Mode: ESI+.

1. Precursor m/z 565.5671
281.2953[30] C18H37N2+ / 282.2795[100] C18H36NO+ / 283.2828[19] / 299.3060[19] C18H39N2O+ / 300.3096[4] / 309.3266[26] C20H41N2+ / 310.3108[94] C20H40NO+ / 311.3141[20] / 327.3372[19] C20H43N2O+ / 328.3407[5] /
565.5676[6] precursor
Likely N-[2-(hexadecanoylamino)ethyl]octadecanamide, CCCCCCCCCCCCCCCCCC(=O)NCCNC(=O)CCCCCCCCCCCCCCC or a close isomer (C36H72N2O2, [M+H]+). Likely class: Fatty Acyls. RT 371 s.
Possible structures for C36H72N2O2 [M+H]+ (probability): N-[2-(hexadecanoylamino)ethyl]octadecanamide, CCCCCCCCCCCCCCCCCC(=O)NCCNC(=O)CCCCCCCCCCCCCCC, p=73%; something else, p=27%

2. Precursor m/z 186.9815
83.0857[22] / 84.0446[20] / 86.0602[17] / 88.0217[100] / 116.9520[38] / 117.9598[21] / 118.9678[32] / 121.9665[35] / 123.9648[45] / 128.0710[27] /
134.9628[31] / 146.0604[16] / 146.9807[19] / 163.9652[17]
Reads as inorganic or metal-containing ion. A better scan would help confirm this. RT 371 s.

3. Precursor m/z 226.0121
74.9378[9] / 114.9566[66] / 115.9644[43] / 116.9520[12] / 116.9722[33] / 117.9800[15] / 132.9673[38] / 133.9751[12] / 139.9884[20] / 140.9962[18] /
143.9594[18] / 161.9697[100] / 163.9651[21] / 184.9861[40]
Reads as inorganic or metal-containing ion. RT 373 s.

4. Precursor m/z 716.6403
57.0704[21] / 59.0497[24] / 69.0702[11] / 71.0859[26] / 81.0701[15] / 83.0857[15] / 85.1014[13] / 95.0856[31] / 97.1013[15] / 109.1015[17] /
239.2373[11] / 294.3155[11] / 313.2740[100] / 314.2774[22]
Ranked ion formulas (unconfirmed): C42H86NO7+, score 0.90. Assuming C42H86NO7+: fragments: 313.2740 C19H37O3+, 294.3155 C20H40N+, 239.2373 C16H31O+, 109.1015 C8H13+, 97.1013 C7H13+, 95.0856 C7H11+, 85.1014 C6H13+, 83.0857 C6H11+, 81.0701 C6H9+, 71.0859 C5H11+, 69.0702 C5H9+, 59.0497 C3H7O+, 57.0704 C4H9+. RT 370 s.

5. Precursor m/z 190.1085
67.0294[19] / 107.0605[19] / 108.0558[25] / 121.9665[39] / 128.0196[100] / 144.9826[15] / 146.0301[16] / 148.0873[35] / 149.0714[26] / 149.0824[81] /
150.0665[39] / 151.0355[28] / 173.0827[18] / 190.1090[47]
Best ion formula, uncertain: C9H12N5+. RT 375 s.

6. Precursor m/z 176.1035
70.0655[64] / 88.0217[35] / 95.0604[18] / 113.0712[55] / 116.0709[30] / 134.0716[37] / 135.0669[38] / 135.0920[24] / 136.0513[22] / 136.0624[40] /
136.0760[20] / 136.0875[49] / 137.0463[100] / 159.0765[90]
The ion is C6H14N3O3+. RT 374 s.

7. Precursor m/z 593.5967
145.0863[6] / 180.1021[4] / 282.2797[3] / 309.3267[33] C20H41N2+ / 310.3108[100] C20H40NO+ / 311.3140[20] / 327.3371[22] C20H43N2O+ / 328.3401[3] / 344.1728[3] / 593.5990[3] precursor
Likely CCCCCCCCCCCCCCCCCC(=O)NCCNC(=O)CCCCCCCCCCCCCCCCC or a close isomer (C38H76N2O2, [M+H]+). Likely class: Fatty Acyls. RT 374 s.
Possible structures for C38H76N2O2 [M+H]+ (probability): CCCCCCCCCCCCCCCCCC(=O)NCCNC(=O)CCCCCCCCCCCCCCCCC, p=75%; something else, p=25%

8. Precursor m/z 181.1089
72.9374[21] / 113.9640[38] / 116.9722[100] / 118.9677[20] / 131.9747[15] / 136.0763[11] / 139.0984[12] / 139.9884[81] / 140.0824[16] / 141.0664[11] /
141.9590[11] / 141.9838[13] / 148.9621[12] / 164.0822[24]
Best ion formula, uncertain: C8H13N4O+. Another ion of the same compound would help confirm this. Much of the strong signal is not assigned to this ion. RT 372 s.

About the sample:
Species: Mus musculus
Instrument: Q-Exactive
Run details: material: feces
Data set: assorted dataset
Tags: hypoxia atherosclerosis sleep apnea
